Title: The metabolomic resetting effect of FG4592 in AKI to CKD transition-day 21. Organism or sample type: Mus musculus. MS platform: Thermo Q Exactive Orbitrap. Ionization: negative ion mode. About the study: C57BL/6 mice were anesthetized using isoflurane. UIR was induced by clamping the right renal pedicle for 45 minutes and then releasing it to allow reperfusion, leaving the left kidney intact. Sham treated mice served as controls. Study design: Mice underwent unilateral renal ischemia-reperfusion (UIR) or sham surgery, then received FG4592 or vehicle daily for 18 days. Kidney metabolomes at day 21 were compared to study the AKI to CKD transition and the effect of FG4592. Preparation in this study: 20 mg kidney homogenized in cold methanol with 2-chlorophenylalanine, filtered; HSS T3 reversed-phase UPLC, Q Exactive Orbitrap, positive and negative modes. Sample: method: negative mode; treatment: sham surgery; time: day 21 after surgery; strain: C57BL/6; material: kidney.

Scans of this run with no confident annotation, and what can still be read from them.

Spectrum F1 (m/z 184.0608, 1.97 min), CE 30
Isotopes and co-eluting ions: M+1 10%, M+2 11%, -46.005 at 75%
[59.012,46] <C2H3O2- (loss of C6H7NO2)>; [68.049,797] <C4H6N- (loss of C4H4O4)>; [84.044,66] <C4H6NO- (loss of C4H4O3)>; [112.039,999] <C5H6NO2- (loss of C3H4O2)>; [114.054,58] <C5H8NO2- (loss of C3H2O2)>; [115.038,121] <C5H7O3- (loss of C3H3NO)>; [125.059,120] <C7H9O2- (loss of CHNO2)>; [125.096,460]; [130.086,52]; [141.091,167]; [142.050,507] <C6H8NO3- (loss of C2H2O)>; [142.086,130]; [143.081,103]; [143.118,67]; [145.097,581]
Best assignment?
Best ion formula, uncertain: C8H10NO4-.

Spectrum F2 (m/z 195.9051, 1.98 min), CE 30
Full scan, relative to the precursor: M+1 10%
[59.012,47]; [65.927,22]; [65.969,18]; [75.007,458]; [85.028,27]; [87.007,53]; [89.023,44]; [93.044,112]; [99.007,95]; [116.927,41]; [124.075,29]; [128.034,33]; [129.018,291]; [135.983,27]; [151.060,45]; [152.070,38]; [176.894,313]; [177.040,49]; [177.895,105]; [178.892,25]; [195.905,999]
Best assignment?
Formula: undetermined. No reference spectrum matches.

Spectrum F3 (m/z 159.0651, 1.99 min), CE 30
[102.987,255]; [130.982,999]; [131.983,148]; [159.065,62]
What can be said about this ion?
Best ion formula, uncertain: C7H11O4-. Much of the strong signal is not assigned to this ion. The spectrum may be mixed.

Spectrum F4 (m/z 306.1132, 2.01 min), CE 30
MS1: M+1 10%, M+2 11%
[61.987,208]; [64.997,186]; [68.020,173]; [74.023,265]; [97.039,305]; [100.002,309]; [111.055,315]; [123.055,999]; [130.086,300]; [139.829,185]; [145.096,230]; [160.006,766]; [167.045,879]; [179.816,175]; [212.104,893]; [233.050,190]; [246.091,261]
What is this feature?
Losses from the precursor: C2H4O2 to 246.091. By mass alone: 100.002 C3H2NO3-, 74.023 C2H4NO2-. Commonly read as 74.023 (glycinate), though other structures fit. Formula: undetermined. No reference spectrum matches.

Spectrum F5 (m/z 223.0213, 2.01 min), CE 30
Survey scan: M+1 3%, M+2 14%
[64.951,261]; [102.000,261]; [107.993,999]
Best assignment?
Formula candidates: C6H11N2O3S2- (score 0.85, explains 92%); C5H7N2O8- (score 0.09, explains 41%). Top candidate: [M-H]- of C6H12N2O3S2. If C6H11N2O3S2-: fragment formulas: 107.993 C2H6NS2-, 102.000 C3H4NOS-, 64.951 HS2-. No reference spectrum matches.

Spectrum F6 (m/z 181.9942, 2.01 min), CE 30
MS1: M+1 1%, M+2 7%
[58.028,152] <C2H4NO- (loss of C2H4O2S2)>; [59.012,63] <C2H3O2- (loss of C2H5NOS2)>; [71.012,95] <C3H3O2- (loss of CH5NOS2)>; [73.028,53] <C3H5O2- (loss of CH3NOS2)>; [85.028,13] <C4H5O2- (loss of H3NOS2)>; [89.023,145] <C3H5O3- (loss of CH3NS2)>; [95.933,267]; [96.941,75] <HO2S2- (loss of C4H7NO)>; [101.023,98] <C4H5O3- (loss of H3NS2)>; [102.055,12] <C4H8NO2- (loss of OS2)>; [112.984,12]; [113.023,13]; [118.032,52] <C4H8NOS- (loss of O2S)>; [119.033,35]; [124.008,18]; [137.034,21]; [138.054,16]; [163.060,19]; [166.026,54]; [181.994,999] <C4H8NO3S2- precursor>
Identity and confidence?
Tentatively O=S(O)(=S)N1CCOCC1 (C4H9NO3S2, [M-H]-).
Chance of each structure for C4H9NO3S2 [M-H]-: O=S(O)(=S)N1CCOCC1: 54%; not listed: 46%

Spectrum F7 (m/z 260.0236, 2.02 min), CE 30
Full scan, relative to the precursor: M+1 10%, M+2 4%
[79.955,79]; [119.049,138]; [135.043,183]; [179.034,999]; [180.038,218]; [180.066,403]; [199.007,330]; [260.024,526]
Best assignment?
Losses from the precursor: SO3 to 180.066. Formula candidates: C9H10NO6S- (score 0.54, explains 84%). Top candidate: [M-H]- of C9H11NO6S. If C9H10NO6S-: fragment formulas: 199.007 C8H7O4S-, 180.066 C9H10NO3-, 179.034 C9H7O4-, 135.043 C8H7O2-, 119.049 C8H7O-. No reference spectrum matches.

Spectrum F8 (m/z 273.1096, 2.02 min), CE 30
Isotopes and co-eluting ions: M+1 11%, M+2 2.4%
[71.012,98] <C3H3O2->; [85.105,52]; [88.039,321] <C3H6NO2- (loss of C8H11NO4)>; [89.023,348] <C3H5O3- (loss of C8H12N2O3)>; [115.003,377] <C4H3O4- (loss of C7H14N2O2)>; [116.927,999]; [132.029,108] <C4H6NO4- (loss of C7H11NO2)>; [157.097,991] <C7H13N2O2- (loss of C4H4O4)>; [158.081,221] <C7H12NO3- (loss of C4H5NO3)>; [158.976,59]; [177.902,90]; [196.953,52]; [229.119,181] <C10H17N2O4- (loss of CO2)>; [230.152,65]; [273.110,222]
Identity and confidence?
The ion is C11H17N2O6-. A better scan would help confirm this.

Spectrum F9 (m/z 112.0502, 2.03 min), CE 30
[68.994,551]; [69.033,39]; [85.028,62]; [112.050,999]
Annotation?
Best ion formula, uncertain: C4H6N3O-.

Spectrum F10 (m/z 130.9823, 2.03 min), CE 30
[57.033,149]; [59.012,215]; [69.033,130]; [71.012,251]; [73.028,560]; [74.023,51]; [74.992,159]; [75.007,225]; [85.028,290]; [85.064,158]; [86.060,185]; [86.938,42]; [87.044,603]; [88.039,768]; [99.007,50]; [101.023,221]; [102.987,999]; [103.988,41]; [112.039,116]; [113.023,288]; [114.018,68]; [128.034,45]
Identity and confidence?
Losses from the precursor: CO to 102.987. Formula: undetermined. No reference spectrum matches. The spectrum may be mixed.

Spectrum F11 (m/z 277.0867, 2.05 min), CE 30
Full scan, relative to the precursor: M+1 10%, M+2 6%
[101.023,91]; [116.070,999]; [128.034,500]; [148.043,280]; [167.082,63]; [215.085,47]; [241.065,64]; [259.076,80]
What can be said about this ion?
Losses from the precursor: C5H7NO3 to 148.043. By mass alone: 116.070 C5H10NO2-. Formula candidates: C10H17N2O5S- (score 0.29, explains 91%). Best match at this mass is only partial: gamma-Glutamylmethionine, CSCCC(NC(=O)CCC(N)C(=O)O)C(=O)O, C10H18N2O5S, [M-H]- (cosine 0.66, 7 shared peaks).

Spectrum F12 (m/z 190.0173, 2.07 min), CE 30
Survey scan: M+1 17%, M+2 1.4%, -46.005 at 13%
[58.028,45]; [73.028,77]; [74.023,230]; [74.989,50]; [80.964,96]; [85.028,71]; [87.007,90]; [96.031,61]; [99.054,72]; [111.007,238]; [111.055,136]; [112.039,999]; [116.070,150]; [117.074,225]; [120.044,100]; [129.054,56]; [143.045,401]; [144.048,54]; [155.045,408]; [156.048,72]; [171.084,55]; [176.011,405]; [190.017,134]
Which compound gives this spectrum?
The ion is C6H8NO4S-.

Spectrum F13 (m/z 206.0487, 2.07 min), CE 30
[59.012,181] <C2H3O2- (loss of C5H9NO2S)>; [73.028,331] <C3H5O2- (loss of C4H7NO2S)>; [74.023,127] <C2H4NO2- (loss of C5H8O2S)>; [77.005,999] <C2H5OS- (loss of C5H7NO3)>; [79.956,156]; [80.963,307] <HO3S- (loss of C7H11NO)>; [89.023,118] <C3H5O3- (loss of C4H7NOS)>; [114.054,98] <C5H8NO2- (loss of C2H4O2S)>; [157.060,113]; [161.044,485]; [162.055,475]; [164.070,181]; [206.046,120] <C7H12NO4S- precursor>
What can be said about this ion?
Tentatively S-(2-Hydroxyethyl)-N-acetyl-cysteine, CC(=O)NC(CSCCO)C(=O)O (C7H13NO4S, [M-H]-).
Chance of each structure for C7H13NO4S [M-H]-: S-(2-Hydroxyethyl)-N-acetyl-cysteine, CC(=O)NC(CSCCO)C(=O)O: 54%; not listed: 46%

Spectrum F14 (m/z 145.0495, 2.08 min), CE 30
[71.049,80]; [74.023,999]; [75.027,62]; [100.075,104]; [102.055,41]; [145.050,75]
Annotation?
Best ion formula, uncertain: C6H9O4-. Much of the strong signal is not assigned to this ion. The spectrum may be mixed.

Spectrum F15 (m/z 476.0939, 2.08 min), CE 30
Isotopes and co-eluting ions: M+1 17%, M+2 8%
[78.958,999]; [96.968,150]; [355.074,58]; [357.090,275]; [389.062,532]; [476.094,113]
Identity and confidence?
Reads as inorganic or metal-containing ion.
